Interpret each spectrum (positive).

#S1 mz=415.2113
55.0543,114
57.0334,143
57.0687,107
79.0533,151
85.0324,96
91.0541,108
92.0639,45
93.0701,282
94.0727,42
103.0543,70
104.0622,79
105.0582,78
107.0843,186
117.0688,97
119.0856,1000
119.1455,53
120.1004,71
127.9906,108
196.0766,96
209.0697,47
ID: Tentative composition C24H31O6+. (p = 0.85). RT = 6.0 min.
Candidates, with the chance of each: 0.16 Schizandrin, COc1cc2c(c(OC)c1OC)-c1c(cc(OC)c(OC)c1OC)CC(C)(O)C(C)C2 as [M+H-H2O]+; 0.11 CCc1ccc(C2OC3COC(c4ccc(CC)cc4)OC3C(C(O)CO)O2)cc1 as [M+H]+; 0.73 something else
Assigned peaks: 119.0856 C9H11+; 117.0688 C9H9+; 103.0543 C8H7+; 93.0701 C7H9+; 91.0541 C7H7+; 79.0533 C6H7+; 57.0334 C3H5O+; 55.0543 C4H7+

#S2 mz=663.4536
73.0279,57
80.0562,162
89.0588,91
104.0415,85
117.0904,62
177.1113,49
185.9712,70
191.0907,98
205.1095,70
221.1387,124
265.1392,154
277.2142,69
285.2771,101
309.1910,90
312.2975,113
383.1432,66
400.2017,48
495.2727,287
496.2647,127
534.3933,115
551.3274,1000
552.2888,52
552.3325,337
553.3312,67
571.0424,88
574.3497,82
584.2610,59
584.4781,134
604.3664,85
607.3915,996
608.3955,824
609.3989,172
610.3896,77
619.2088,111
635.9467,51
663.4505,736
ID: Likely formula C42H63O4P ([M+H]+, ion C42H64O4P+). Class: Organic phosphoric acids and derivatives. A better scan would help confirm this. (p = 0.90). RT = 6.0 min.
Candidates for C42H63O4P [M+H]+, with the chance of each: 0.25 Tris(2,4-di-tert-butylphenyl)phosphate, CC(C)(C)c1ccc(OP(=O)(Oc2ccc(C(C)(C)C)cc2C(C)(C)C)Oc2ccc(C(C)(C)C)cc2C(C)(C)C)c(C(C)(C)C)c1; 0.04 tris[2-(2,4,4-trimethylpentan-2-yl)phenyl] phosphate, CC(C)(C)CC(C)(C)c1ccccc1OP(=O)(Oc1ccccc1C(C)(C)CC(C)(C)C)Oc1ccccc1C(C)(C)CC(C)(C)C; 0.03 tris[4-(2,4,4-trimethylpentan-2-yl)phenyl] phosphate, CC(C)(C)CC(C)(C)c1ccc(OP(=O)(Oc2ccc(C(C)(C)CC(C)(C)C)cc2)Oc2ccc(C(C)(C)CC(C)(C)C)cc2)cc1; 0.68 something else
Assigned peaks: 663.4505 precursor; 608.3955 C38H57O4P+•; 607.3915 C38H56O4P+ loss of C4H8; 551.3274 C34H48O4P+

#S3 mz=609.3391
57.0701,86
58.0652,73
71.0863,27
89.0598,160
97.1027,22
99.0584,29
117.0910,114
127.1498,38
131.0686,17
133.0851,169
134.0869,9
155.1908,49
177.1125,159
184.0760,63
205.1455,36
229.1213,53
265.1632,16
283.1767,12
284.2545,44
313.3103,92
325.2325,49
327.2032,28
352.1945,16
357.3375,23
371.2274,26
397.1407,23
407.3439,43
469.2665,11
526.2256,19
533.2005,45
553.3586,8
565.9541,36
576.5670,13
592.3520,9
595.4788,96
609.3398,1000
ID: Fragments with one fitting formula: 89.0598 C4H9O2+, 71.0863 C5H11+, 58.0652 C3H8N+, 57.0701 C4H9+. Commonly read as 89.0598 (polyethylene glycol unit), though other structures fit. RT = 6.0 min

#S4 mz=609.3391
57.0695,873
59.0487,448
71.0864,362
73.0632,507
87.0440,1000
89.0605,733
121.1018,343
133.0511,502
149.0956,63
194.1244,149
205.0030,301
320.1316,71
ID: Tentative composition C34H50NaO8+. A better scan would help confirm this. (p = 0.76). RT = 6.0 min.
Assigned peaks: 149.0956 C10H13O+; 121.1018 C9H13+; 87.0440 C4H7O2+; 71.0864 C5H11+; 59.0487 C3H7O+; 57.0695 C4H9+

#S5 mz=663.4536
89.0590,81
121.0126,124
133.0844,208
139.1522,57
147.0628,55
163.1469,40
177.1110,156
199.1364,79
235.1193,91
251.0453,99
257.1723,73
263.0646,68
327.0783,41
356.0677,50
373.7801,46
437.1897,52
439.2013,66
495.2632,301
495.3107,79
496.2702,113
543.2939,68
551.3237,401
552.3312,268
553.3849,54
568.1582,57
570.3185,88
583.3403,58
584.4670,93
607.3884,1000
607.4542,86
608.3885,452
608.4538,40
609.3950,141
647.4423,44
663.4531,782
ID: The ion is C42H64O4P+. A better scan would help confirm this. RT = 6.0 min

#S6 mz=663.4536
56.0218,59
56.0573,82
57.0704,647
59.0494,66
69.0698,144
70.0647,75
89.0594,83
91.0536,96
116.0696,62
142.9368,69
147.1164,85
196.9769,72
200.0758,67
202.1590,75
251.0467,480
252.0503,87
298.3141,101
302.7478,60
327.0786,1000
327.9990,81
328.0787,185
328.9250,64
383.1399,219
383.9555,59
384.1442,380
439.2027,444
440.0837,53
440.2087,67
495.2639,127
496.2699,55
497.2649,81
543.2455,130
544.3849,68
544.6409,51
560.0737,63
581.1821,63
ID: Likely formula C42H63O4P ([M+H]+, ion C42H64O4P+). Class: Organic phosphoric acids and derivatives. (p = 0.74). RT = 6.0 min.
Assigned peaks: 495.2639 C30H40O4P+; 439.2027 C26H32O4P+; 383.1399 C22H24O4P+; 251.0467 C12H12O4P+; 147.1164 C11H15+; 91.0536 C7H7+; 69.0698 C5H9+; 59.0494 C3H7O+; 57.0704 C4H9+

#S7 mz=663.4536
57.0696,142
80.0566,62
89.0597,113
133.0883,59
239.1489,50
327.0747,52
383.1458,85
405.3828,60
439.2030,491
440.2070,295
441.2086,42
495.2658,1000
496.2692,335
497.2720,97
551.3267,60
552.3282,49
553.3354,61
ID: Fragments with one fitting formula: 89.0597 C4H9O2+, 57.0696 C4H9+. RT = 6.0 min

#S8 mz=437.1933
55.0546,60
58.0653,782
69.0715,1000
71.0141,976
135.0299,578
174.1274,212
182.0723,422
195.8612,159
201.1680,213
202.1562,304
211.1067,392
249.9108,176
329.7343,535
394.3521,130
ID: Tentative composition C24H30NaO6+. A better scan would help confirm this. Much of the strong signal is not assigned to this ion. RT = 6.0 min

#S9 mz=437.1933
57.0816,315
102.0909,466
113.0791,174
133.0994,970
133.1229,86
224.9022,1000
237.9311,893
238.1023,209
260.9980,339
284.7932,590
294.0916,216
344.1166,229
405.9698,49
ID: Tentative composition C24H30NaO6+. A better scan would help confirm this. Much of the strong signal is not assigned to this ion. RT = 6.0 min

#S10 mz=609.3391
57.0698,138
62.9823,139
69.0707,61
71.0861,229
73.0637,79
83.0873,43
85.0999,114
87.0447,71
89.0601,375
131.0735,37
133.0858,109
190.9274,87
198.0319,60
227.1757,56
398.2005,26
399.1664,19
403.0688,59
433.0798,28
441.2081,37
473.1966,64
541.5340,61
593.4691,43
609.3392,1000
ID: Tentative composition C34H50NaO8+. A better scan would help confirm this. (p = 0.75). RT = 6.0 min.
Assigned peaks: 609.3392 precursor; 87.0447 C4H7O2+; 71.0861 C5H11+; 69.0707 C5H9+; 57.0698 C4H9+

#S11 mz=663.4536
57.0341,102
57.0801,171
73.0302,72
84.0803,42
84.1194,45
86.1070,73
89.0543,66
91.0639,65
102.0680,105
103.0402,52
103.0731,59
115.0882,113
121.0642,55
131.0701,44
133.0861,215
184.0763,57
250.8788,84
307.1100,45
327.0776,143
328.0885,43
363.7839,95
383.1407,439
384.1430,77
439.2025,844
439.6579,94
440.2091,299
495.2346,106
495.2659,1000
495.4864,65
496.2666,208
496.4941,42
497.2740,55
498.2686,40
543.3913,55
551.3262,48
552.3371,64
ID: Fragments with one fitting formula: 133.0861 C6H13O3+, 57.0341 C3H5O+. Commonly read as 133.0861 (polyethylene glycol unit), though other structures fit. Candidate ion formulas, none certain: C42H64O4P+ (55% of fragment height). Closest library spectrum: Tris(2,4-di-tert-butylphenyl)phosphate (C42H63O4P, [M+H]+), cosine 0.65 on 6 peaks; too weak to name it. RT = 6.0 min

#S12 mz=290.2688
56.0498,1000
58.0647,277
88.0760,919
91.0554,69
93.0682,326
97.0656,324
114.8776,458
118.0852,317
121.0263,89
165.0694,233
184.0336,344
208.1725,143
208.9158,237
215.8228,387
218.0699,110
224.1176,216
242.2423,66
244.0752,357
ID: Tentative composition C16H36NO3+. (p = 0.89). RT = 6.0 min.
Candidates for C16H32O3 [M+NH4]+, with the chance of each: 0.30 16-hydroxypalmitic acid, O=C(O)CCCCCCCCCCCCCCCO; 0.04 7-hydroxyhexadecanoic acid, CCCCCCCCCC(O)CCCCCC(=O)O; 0.04 Jalapinolic acid, CCCCCC(O)CCCCCCCCCC(=O)O; 0.04 Hexadecanoic acid, 8-hydroxy-, (S)-, CCCCCCCCC(O)CCCCCCC(=O)O; 0.03 9-hydroxyhexadecanoic acid, CCCCCCCC(O)CCCCCCCC(=O)O; 0.55 something else
Assigned peaks: 118.0852 C5H12NO2+; 97.0656 C6H9O+; 88.0760 C4H10NO+; 58.0647 C3H8N+; 56.0498 C3H6N+

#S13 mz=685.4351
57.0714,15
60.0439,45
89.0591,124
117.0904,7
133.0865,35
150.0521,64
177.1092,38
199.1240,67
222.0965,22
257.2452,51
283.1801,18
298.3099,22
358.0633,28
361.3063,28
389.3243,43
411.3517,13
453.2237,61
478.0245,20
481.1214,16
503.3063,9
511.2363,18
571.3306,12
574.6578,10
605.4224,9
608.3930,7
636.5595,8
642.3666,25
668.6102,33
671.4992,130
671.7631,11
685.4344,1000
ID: The ion is C42H63NaO4P+. Another ion of the same compound would help confirm this. RT = 6.0 min

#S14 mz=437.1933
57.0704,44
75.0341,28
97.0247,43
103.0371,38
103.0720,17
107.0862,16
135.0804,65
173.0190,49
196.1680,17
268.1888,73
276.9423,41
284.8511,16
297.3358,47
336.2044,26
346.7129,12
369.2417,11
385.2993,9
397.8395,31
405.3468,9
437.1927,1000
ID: Tentative composition C24H30NaO6+. A better scan would help confirm this. RT = 6.0 min

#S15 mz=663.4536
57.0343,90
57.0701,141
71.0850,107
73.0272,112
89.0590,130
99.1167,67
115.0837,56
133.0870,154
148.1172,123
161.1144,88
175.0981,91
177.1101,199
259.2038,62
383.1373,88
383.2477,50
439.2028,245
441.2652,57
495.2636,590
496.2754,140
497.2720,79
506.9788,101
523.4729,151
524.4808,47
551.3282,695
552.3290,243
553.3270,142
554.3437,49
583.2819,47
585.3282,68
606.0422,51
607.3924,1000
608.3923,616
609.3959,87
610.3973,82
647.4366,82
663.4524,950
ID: [M+H]+ of C42H63O4P, probably Tris(2,4-di-tert-butylphenyl)phosphate, CC(C)(C)c1ccc(OP(=O)(Oc2ccc(C(C)(C)C)cc2C(C)(C)C)Oc2ccc(C(C)(C)C)cc2C(C)(C)C)c(C(C)(C)C)c1. Class: Organic phosphoric acids and derivatives. (p = 0.83). RT = 6.0 min.
Candidates for C42H63O4P [M+H]+, with the chance of each: 0.83 Tris(2,4-di-tert-butylphenyl)phosphate, CC(C)(C)c1ccc(OP(=O)(Oc2ccc(C(C)(C)C)cc2C(C)(C)C)Oc2ccc(C(C)(C)C)cc2C(C)(C)C)c(C(C)(C)C)c1; 0.17 something else
Assigned peaks: 663.4524 precursor; 607.3924 C38H56O4P+ loss of C4H8; 551.3282 C34H48O4P+; 496.2754 C30H41O4P+•; 495.2636 C30H40O4P+; 439.2028 C26H32O4P+; 99.1167 C7H15+; 71.0850 C5H11+; 57.0701 C4H9+ (*C(C)(C)C); 57.0343 C3H5O+

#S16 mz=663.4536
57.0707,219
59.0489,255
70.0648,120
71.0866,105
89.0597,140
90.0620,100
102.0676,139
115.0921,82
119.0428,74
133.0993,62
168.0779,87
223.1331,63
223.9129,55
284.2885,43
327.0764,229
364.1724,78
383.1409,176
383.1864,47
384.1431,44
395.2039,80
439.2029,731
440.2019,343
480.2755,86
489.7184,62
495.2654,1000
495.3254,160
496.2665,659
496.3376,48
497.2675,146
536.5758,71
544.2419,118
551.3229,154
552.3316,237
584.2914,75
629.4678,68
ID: Fragments with one fitting formula: 89.0597 C4H9O2+, 70.0648 C4H8N+, 59.0489 C3H7O+, 57.0707 C4H9+. RT = 6.1 min

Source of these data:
MS platform: 6545 Q-TOF LC/MS
Sample: run type: blank; method: Agilent 6545 Q-TOF LC/MS
Data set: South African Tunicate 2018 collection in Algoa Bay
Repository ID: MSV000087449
